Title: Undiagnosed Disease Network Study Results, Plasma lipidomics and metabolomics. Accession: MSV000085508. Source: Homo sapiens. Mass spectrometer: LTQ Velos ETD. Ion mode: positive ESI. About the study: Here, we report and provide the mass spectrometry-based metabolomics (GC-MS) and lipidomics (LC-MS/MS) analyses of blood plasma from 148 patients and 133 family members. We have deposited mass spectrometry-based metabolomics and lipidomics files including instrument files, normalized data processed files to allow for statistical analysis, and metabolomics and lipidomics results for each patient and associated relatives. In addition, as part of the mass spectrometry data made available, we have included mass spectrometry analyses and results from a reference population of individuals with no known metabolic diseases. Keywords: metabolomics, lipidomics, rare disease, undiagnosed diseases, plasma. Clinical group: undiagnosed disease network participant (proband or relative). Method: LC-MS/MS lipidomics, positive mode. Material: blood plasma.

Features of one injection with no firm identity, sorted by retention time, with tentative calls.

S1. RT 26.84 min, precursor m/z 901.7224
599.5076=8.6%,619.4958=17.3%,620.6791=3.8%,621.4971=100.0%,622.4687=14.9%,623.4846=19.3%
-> The ion is C57H98NaO6+. This scan alone may not settle the call.

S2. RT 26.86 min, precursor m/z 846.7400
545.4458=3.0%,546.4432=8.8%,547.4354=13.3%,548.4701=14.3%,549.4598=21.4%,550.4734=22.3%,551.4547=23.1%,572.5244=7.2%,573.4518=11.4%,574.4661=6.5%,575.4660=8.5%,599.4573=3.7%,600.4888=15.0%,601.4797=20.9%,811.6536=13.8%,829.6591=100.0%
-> Tentative composition C53H98NO6+. What was isolated is the M+2 isotope of that ion.

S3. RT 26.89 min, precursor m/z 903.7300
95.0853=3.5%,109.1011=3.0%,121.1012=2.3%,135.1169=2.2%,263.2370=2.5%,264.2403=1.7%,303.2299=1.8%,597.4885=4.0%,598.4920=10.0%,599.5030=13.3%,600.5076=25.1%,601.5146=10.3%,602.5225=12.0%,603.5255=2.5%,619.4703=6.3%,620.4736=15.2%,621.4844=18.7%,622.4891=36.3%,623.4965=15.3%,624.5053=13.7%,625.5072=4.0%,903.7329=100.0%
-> Small ions: 135.1169 C10H15+, 121.1012 C9H13+, 109.1011 C8H13+, 95.0853 C7H11+.

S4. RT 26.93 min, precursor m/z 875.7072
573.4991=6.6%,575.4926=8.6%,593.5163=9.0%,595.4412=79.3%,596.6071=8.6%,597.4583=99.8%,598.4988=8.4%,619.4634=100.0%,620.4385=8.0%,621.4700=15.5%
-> The ion is C55H96NaO6+. This scan alone may not settle the call.

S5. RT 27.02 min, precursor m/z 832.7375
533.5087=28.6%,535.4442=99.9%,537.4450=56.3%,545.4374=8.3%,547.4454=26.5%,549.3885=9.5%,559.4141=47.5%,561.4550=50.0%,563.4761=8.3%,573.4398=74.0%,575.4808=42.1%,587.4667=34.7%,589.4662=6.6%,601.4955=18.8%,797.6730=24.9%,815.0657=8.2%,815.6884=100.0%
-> Tentative composition C52H98NO6+. Much of the strong signal is not assigned to this ion.

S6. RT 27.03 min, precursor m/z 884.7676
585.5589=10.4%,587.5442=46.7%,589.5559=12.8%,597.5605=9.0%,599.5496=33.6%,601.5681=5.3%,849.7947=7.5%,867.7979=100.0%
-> Tentative composition C56H102NO6+.

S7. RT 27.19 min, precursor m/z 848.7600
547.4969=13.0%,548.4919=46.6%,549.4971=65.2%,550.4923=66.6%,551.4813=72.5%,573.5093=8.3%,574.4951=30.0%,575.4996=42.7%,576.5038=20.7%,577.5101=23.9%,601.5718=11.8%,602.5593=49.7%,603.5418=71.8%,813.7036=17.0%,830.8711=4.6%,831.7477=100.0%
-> Tentative composition C53H100NO6+. What was isolated is the M+2 isotope of that ion.

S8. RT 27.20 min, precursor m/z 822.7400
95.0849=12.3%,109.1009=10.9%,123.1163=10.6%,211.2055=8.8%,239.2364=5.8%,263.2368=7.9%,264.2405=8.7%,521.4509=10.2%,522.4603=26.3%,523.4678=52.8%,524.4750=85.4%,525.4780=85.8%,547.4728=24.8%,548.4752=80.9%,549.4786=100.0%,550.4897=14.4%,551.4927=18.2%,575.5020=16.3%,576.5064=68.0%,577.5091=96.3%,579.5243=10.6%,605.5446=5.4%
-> Small ions: 123.1163 C9H15+, 109.1009 C8H13+, 95.0849 C7H11+.

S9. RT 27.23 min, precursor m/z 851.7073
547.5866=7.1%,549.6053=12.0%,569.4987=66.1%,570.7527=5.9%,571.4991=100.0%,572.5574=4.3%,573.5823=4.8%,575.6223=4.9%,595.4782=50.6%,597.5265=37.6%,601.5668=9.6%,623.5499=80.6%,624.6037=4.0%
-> Tentative composition C53H96NaO6+. This scan alone may not settle the call.

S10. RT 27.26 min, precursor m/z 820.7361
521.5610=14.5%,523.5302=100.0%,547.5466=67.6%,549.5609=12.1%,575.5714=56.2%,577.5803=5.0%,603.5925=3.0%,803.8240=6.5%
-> The ion is C51H98NO6+. This scan alone may not settle the call.
Peak formulas, by exact mass: 547.5466 C37H71O2+; 549.5609 C37H73O2+

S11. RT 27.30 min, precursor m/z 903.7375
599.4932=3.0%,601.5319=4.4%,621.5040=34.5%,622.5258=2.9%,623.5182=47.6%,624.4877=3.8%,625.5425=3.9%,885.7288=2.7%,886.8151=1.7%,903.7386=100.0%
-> The ion is C57H100NaO6+. This ion alone may not settle the call.

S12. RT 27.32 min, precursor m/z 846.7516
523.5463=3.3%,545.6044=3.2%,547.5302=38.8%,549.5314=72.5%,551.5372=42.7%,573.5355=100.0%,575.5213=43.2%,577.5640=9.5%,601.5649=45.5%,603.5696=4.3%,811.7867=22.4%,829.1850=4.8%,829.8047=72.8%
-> The ion is C53H100NO6+. This scan alone may not settle the call.

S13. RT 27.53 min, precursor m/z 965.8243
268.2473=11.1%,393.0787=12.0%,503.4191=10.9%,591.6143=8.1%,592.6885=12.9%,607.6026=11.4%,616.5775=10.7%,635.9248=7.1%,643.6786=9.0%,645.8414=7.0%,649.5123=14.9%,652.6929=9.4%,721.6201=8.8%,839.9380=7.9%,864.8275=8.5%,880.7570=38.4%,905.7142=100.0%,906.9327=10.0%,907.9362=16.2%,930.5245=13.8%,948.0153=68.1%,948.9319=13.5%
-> Tentative composition C61H109N2O6+. This ion alone may not settle the call.

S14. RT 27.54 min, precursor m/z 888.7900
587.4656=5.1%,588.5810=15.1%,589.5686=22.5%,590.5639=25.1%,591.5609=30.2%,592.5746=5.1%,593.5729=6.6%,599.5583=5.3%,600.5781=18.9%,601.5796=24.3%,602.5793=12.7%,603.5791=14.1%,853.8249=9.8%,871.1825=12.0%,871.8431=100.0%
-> The ion is C56H104NO6+. What was isolated is the M+2 isotope of that ion.

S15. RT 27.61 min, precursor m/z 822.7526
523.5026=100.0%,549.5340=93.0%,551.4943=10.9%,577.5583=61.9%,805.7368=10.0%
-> Tentative composition C51H100NO6+. This scan alone may not settle the call.
